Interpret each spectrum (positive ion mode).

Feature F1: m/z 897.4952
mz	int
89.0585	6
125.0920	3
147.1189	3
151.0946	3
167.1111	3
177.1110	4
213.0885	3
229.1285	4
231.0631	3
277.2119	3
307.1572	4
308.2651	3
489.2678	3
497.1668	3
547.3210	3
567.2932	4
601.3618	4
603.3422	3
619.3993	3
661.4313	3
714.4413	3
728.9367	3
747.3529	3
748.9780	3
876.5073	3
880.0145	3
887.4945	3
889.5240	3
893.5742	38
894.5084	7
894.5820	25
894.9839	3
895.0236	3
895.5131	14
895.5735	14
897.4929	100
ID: Tentative composition C48H74NaO14+. A better scan would help confirm this. Elutes at 361 s.

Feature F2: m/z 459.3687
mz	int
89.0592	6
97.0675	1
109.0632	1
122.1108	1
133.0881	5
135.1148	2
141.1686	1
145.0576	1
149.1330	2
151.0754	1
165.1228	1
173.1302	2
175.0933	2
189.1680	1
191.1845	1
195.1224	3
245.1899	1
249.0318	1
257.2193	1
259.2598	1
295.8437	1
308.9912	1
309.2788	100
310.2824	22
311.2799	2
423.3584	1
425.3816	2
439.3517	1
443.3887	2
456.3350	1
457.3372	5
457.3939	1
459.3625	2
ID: C26H51O6+; most likely C26H50O6 as [M+H]+. No structure assigned. Class: Fatty Acyls. Elutes at 453 s.

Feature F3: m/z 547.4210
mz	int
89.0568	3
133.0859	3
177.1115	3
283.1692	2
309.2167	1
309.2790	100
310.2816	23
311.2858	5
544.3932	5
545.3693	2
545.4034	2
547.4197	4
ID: [M+H]+ of C30H58O8; a weak lead is CCCCCCCCC=CCCCCCCCC(=O)OCCOCCOCCOCCOCCOCCO or something close to it. Class: Fatty Acyls. Elutes at 450 s.
Structure candidates for C30H58O8 [M+H]+, most likely first: CCCCCCCCC=CCCCCCCCC(=O)OCCOCCOCCOCCOCCOCCO (54%); other (46%)

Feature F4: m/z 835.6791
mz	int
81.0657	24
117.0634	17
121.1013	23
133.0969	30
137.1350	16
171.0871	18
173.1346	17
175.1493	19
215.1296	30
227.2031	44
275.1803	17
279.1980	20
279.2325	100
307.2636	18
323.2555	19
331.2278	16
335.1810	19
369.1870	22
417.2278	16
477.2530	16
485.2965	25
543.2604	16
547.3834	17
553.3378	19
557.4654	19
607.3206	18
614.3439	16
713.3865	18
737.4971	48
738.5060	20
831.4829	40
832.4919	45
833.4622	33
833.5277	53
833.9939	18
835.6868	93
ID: Small ions: 171.0871 C6H11N4O2+, 133.0969 C5H13N2O2+, 121.1013 C9H13+. Elutes at 344 s.

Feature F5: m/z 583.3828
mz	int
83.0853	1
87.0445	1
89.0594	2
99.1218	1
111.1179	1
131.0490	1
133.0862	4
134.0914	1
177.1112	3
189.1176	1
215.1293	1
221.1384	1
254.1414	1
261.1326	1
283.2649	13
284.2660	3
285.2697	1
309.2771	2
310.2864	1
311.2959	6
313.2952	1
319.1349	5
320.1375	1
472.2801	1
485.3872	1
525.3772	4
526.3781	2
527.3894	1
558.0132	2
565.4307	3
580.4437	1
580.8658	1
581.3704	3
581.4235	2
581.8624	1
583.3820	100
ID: Small ions: 133.0862 C6H13O3+, 89.0594 C4H9O2+, 87.0445 C4H7O2+, 83.0853 C6H11+. Possible markers: 133.0862 (polyethylene glycol unit), 89.0594 (polyethylene glycol unit). Elutes at 446 s.

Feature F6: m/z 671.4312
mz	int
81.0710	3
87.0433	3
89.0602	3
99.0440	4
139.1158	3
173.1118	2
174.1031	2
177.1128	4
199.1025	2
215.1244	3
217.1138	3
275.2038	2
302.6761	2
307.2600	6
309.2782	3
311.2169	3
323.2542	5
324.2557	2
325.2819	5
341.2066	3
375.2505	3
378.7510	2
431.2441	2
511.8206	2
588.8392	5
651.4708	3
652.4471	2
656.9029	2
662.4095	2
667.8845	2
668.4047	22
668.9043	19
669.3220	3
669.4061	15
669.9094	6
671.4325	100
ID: Small ions: 99.0440 C5H7O2+, 89.0602 C4H9O2+, 87.0433 C4H7O2+. Elutes at 372 s.

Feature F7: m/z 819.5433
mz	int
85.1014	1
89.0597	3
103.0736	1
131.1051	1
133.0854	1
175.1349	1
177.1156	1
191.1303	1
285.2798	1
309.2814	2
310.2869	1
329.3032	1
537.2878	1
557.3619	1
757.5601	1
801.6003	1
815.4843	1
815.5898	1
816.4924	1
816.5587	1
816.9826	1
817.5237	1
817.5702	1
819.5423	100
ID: Small ions: 89.0597 C4H9O2+, 85.1014 C6H13+. Possible markers: 89.0597 (polyethylene glycol unit). Elutes at 428 s.

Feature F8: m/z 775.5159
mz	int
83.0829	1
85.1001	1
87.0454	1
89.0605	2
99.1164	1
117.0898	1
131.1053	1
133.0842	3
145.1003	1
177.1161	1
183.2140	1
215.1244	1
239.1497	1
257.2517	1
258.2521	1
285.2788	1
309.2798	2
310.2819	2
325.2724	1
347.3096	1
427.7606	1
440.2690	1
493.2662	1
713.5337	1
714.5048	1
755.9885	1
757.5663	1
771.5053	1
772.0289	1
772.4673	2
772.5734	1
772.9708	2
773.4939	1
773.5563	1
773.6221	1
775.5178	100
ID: Small ions: 145.1003 C11H13+, 99.1164 C7H15+. Elutes at 430 s.

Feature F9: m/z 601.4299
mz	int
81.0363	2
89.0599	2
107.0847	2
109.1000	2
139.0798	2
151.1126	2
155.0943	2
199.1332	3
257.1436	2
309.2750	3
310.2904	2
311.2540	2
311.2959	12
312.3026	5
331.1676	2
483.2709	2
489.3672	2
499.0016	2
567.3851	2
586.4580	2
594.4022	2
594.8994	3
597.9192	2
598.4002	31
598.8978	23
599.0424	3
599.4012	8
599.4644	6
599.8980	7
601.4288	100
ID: Small ions: 107.0847 C8H11+, 89.0599 C4H9O2+. Elutes at 460 s.

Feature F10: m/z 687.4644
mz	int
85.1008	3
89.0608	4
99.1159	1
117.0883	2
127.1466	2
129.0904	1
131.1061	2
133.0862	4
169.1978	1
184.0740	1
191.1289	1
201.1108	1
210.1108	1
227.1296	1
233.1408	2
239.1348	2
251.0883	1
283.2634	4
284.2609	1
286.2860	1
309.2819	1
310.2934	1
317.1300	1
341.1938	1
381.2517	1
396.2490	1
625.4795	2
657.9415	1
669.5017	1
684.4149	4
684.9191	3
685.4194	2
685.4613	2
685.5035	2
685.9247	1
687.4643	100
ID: Small ions: 133.0862 C6H13O3+, 99.1159 C7H15+, 85.1008 C6H13+. Possible markers: 133.0862 (polyethylene glycol unit). Elutes at 432 s.

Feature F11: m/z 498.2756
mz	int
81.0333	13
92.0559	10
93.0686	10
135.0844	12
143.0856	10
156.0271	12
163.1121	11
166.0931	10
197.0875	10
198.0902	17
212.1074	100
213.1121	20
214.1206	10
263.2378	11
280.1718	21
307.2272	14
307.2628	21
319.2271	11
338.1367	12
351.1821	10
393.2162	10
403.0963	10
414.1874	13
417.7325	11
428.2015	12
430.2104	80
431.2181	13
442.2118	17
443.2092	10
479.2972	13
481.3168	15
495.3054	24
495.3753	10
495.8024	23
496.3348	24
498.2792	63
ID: Mass differences fit C4H8 to 442.2118. Small ions: 163.1121 C11H15O+, 143.0856 C11H11+, 81.0333 C5H5O+. Elutes at 343 s.

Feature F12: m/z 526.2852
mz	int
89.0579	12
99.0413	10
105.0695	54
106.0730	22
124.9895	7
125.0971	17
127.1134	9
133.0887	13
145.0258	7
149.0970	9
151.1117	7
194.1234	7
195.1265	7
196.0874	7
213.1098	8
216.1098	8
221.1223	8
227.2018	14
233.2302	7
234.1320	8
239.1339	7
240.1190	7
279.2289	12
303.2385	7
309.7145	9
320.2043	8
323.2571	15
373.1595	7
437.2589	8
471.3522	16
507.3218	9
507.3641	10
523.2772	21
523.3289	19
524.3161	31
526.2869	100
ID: Small ions: 151.1117 C10H15O+, 105.0695 C8H9+. Elutes at 358 s.

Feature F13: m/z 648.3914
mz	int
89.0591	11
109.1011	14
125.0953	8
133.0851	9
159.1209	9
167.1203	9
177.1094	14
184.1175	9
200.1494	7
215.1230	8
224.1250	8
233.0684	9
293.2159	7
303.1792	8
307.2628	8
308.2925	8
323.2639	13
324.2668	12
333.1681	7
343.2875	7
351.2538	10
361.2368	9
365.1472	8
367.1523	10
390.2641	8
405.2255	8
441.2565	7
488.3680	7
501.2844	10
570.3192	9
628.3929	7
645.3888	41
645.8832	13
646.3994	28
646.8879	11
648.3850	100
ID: Small ions: 109.1011 C8H13+, 89.0591 C4H9O2+. Possible markers: 89.0591 (polyethylene glycol unit). Elutes at 354 s.

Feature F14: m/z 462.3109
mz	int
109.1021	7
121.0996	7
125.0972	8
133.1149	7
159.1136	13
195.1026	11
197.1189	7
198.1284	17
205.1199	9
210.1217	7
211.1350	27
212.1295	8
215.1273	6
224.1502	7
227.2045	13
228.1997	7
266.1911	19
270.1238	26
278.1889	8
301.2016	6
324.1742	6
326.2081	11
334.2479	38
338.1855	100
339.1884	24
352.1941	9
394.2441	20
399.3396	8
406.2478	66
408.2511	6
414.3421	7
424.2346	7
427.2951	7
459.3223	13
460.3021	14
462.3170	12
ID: Mass differences fit C4H8 to 406.2478. Fragments: 406.2478 C25H32N3O2+, 338.1855 C20H24N3O2+, 334.2479 C19H32N3O2+, 270.1238 C15H16N3O2+. Tentatively echinulin, C=CC(C)(C)c1[nH]c2c(CC=C(C)C)cc(CC=C(C)C)cc2c1CC1N=C(O)C(C)N=C1O (C29H39N3O2, [M+H]+). Class: Carboxylic acids and derivatives. Elutes at 361 s.
Structure candidates for C29H39N3O2 [M+H]+, most likely first: echinulin, C=CC(C)(C)c1[nH]c2c(CC=C(C)C)cc(CC=C(C)C)cc2c1CC1N=C(O)C(C)N=C1O (52%); variecolorin L, C=CC(C)(C)c1[nH]c2ccc(CC=C(C)C)c(CC=C(C)C)c2c1CC1NC(=O)C(C)NC1=O (4%); other (44%)

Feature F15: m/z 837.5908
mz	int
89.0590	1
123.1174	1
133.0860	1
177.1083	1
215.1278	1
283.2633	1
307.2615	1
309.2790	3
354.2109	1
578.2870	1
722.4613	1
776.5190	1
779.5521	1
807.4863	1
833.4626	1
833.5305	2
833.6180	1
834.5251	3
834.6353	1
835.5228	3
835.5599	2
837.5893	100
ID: Small ions: 133.0860 C6H13O3+, 89.0590 C4H9O2+. Possible markers: 133.0860 (polyethylene glycol unit), 89.0590 (polyethylene glycol unit). Elutes at 432 s.

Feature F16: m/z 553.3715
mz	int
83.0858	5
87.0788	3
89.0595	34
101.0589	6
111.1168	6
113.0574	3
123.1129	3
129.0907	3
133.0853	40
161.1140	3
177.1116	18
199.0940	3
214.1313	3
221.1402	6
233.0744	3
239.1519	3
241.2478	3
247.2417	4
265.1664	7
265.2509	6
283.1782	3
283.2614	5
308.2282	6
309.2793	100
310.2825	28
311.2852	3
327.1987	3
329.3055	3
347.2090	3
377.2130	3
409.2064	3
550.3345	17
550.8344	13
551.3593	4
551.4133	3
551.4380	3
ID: Small ions: 111.1168 C8H15+, 89.0595 C4H9O2+. Possible markers: 89.0595 (polyethylene glycol unit). Elutes at 423 s.
